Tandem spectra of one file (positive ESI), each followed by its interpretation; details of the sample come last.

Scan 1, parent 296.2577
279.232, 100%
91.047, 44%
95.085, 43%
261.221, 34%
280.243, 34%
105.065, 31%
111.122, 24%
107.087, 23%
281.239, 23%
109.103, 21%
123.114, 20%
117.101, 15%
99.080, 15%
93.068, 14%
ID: Tentative composition C18H34NO2+. RT = 1318 s

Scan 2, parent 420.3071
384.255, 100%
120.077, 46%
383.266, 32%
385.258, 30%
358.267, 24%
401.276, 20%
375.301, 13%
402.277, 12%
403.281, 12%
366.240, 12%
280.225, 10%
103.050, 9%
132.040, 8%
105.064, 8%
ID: Tentative composition C25H42NO4+. A better scan would help confirm this. Much of the strong signal is not assigned to this ion. RT = 1318 s

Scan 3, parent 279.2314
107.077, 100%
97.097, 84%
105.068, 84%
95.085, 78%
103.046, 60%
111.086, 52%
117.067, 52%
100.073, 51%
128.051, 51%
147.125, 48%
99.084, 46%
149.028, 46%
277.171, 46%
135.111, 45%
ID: Tentative composition C18H31O2+. This ion alone may not settle the call. Much of the strong signal is not assigned to this ion. RT = 1319 s

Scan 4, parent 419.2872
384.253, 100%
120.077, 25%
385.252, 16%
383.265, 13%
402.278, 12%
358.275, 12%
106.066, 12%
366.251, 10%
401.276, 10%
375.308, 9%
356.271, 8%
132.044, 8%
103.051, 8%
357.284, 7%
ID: Neutral losses: 2 H2O to 383.265. Tentative formulas, best first: C24H39N2O4+ 0.17. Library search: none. RT = 1320 s

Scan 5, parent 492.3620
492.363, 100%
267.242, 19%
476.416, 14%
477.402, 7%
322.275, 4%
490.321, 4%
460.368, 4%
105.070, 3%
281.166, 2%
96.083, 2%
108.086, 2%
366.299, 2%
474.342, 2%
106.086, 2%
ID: Low-mass fragments fit 106.086 C4H12NO2+. No confident formula. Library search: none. RT = 1321 s

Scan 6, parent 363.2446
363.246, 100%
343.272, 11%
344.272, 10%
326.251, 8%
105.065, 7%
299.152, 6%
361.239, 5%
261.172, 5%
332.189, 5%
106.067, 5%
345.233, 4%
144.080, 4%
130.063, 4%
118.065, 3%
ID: Neutral losses: H2O to 345.233. No confident formula. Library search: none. RT = 1322 s

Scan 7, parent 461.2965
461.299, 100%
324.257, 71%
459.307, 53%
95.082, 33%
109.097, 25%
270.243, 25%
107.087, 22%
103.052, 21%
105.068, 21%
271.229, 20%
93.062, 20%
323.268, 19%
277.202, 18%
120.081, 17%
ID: Low-mass fragments fit 107.087 C8H11+. No confident formula. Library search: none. RT = 1325 s

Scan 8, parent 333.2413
333.243, 100% <C21H33O3+ (precursor)>
315.232, 50% <C21H31O2+ loss of H2O>
273.219, 33% <C19H29O+ loss of C2H4O2>
316.258, 13%
274.212, 12%
105.071, 8%
131.085, 8% <C10H11+>
107.075, 7%
106.061, 7%
331.195, 7%
287.247, 7%
95.079, 6%
121.086, 6% <C5H13O3+>
109.063, 5% <C7H9O+>
ID: Tentative composition C21H33O3+. RT = 1334 s.
Ranked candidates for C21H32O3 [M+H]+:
  5beta-dihydrodeoxycorticosterone, CC12CCC(=O)CC1CCC1C2CCC2(C)C(C(=O)CO)CCC12 0.24
  Alfaxalone, CC(=O)C1CCC2C3CCC4CC(O)CCC4(C)C3C(=O)CC12C 0.04
  none of these 0.72

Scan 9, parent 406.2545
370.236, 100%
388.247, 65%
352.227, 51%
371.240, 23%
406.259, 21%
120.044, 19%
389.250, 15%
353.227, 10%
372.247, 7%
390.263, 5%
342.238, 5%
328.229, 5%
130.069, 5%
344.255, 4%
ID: Tentative formulas, best first: C23H36NO5+ 0.68; C21H37NNaO5+ 0.13. The first would be C23H35NO5 as [M+H]+. Assuming C23H36NO5+: main product ions: 388.247 C23H34NO4+, 370.236 C23H32NO3+, 353.227 C20H33O5+, 352.227 C23H30NO2+, 328.229 C21H30NO2+, 120.044 C7H6NO+. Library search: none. RT = 1339 s

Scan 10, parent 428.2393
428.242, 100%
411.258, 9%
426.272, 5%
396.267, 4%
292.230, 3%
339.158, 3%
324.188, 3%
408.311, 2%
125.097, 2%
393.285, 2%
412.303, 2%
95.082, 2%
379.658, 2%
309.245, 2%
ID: Low-mass fragments fit 125.097 C8H13O+. No confident formula. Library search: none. RT = 1340 s

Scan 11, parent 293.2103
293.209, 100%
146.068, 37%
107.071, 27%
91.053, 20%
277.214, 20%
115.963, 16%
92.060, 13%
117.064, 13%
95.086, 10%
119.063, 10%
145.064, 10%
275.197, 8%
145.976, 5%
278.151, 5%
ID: Neutral losses: H2O to 275.197. Low-mass fragments fit 95.086 C7H11+. No confident formula. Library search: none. RT = 1342 s

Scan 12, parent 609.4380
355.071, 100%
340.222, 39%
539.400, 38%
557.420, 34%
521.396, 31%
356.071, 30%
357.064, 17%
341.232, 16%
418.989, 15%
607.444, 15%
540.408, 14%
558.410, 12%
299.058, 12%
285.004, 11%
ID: No confident formula. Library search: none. RT = 1343 s

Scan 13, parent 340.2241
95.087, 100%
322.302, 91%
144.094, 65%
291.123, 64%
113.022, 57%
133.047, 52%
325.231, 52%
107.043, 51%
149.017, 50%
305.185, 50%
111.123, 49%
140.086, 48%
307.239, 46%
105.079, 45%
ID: Neutral losses: H2O + NH3 to 305.185. Low-mass fragments fit 95.087 C7H11+. No confident formula. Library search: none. RT = 1343 s

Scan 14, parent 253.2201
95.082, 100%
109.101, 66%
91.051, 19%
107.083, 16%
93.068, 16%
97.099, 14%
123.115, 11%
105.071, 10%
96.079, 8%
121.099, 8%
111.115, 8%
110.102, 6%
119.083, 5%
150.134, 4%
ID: No confident formula. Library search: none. RT = 1346 s

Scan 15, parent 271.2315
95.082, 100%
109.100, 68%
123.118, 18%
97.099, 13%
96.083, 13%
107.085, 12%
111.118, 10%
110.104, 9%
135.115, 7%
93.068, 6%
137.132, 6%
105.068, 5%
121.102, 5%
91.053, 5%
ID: No confident formula. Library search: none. RT = 1346 s

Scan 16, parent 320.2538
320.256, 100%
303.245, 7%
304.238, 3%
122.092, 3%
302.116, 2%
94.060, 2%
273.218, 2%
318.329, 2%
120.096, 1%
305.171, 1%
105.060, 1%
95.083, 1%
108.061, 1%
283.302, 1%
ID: Composition C18H35NNaO2+; not identified further. This ion alone may not settle the call. RT = 1348 s

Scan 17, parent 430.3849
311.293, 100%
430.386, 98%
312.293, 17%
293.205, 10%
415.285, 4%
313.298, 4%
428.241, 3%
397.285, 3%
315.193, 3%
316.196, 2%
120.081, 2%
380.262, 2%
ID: Tentative formulas, best first: C25H52NO4+ 0.11. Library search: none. RT = 1348 s

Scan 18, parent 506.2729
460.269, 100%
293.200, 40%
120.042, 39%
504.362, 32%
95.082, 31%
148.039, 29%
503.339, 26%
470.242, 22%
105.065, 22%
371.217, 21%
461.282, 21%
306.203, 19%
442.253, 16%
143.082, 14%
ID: Neutral losses: CH2O2 + H2O to 442.253. No confident formula. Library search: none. RT = 1349 s

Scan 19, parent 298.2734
95.081, 100%
109.101, 81% <C8H13+ loss of C10H23NO2>
281.247, 40% <C18H33O2+ loss of NH3>
263.236, 29% <C18H31O+ loss of H2O + NH3>
123.116, 25% <C9H15+ loss of C9H21NO2>
97.096, 21%
111.115, 19% <C8H15+ loss of C10H21NO2>
282.256, 13%
93.065, 11%
264.241, 10%
107.084, 9% <C8H11+ loss of C10H25NO2>
298.276, 9%
110.103, 9%
96.085, 9%
ID: Composition C18H36NO2+; not identified further. RT = 1351 s

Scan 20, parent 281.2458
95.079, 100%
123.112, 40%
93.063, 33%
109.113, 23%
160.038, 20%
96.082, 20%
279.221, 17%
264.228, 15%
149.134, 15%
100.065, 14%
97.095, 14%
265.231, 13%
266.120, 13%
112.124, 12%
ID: Tentative composition C18H33O2+. This ion alone may not settle the call. Much of the strong signal is not assigned to this ion. RT = 1351 s

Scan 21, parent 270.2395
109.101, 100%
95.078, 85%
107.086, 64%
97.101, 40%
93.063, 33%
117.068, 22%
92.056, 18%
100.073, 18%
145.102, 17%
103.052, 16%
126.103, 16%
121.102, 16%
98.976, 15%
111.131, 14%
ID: Low-mass fragments fit 97.101 C7H13+. No confident formula. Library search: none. RT = 1357 s

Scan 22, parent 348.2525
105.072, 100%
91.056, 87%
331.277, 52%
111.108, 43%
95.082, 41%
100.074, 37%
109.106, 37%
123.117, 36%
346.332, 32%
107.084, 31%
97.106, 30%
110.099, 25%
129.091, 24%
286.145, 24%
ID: Tentative composition C21H34NO3+. RT = 1358 s

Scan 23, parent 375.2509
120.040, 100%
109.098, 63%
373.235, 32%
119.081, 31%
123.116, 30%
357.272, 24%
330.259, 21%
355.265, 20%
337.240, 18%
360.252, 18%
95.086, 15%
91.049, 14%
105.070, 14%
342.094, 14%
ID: Tentative composition C21H36NaO4+. This spectrum alone may not be enough to confirm it. RT = 1359 s

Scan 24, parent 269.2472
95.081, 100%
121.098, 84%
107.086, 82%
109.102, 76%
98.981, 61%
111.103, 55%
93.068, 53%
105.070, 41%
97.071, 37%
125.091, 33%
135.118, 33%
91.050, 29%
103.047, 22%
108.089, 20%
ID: Tentative composition C17H33O2+. Much of the strong signal is not assigned to this ion. RT = 1360 s

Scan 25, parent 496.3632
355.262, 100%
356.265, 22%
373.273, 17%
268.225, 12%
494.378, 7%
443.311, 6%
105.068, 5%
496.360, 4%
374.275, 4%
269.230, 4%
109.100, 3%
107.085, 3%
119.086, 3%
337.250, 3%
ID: Composition C28H50NO6+; not identified further. Much of the strong signal is not assigned to this ion. RT = 1366 s

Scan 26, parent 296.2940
296.294, 100% <C19H38NO+ (precursor)>
279.268, 53% <C19H35O+ loss of NH3>
261.257, 29% <C19H33+ loss of H2O + NH3>
109.099, 27% <C8H13+ loss of C11H25NO>
95.082, 26%
107.085, 21% <C8H11+ loss of C11H27NO>
121.100, 16% <C9H13+ loss of C10H25NO>
100.072, 15%
135.117, 12% <C10H15+ loss of C9H23NO>
294.228, 10%
114.088, 10%
278.291, 10%
280.273, 9%
262.258, 9%
ID: Tentative composition C19H38NO+. RT = 1366 s

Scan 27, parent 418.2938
120.080, 100% <C8H10N+>
271.228, 22%
266.247, 22% <C17H32NO+ loss of C8H8O3>
109.098, 21%
103.049, 20%
372.282, 20%
95.084, 19% <C7H11+>
374.302, 18% <C24H40NO2+ loss of CO2>
302.096, 16%
105.070, 14% <C8H9+>
314.200, 11%
270.230, 11%
401.281, 10%
107.083, 10% <C8H11+>
ID: Tentative composition C25H40NO4+. RT = 1367 s

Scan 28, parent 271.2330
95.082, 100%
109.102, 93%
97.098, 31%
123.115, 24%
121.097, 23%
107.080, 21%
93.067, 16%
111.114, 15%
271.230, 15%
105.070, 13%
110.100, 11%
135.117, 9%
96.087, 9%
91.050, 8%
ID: No confident formula. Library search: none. RT = 1372 s

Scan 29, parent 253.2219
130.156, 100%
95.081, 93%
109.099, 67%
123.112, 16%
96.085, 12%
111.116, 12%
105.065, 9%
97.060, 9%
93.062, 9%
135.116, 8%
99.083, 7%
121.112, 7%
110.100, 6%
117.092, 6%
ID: No confident formula. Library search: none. RT = 1372 s

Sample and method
Sample origin: Bacteria (unidentified marine isolate)
Acquired on: micrOTOF-Q II
Run details: medium: A1 liquid medium; material: bacterial culture extract; extract: ethyl acetate; insecticidal activity class: C; method: C18 reverse phase, ESI positive, micrOTOF-Q II
Study: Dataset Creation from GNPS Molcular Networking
Keywords: Marine, Bacteria
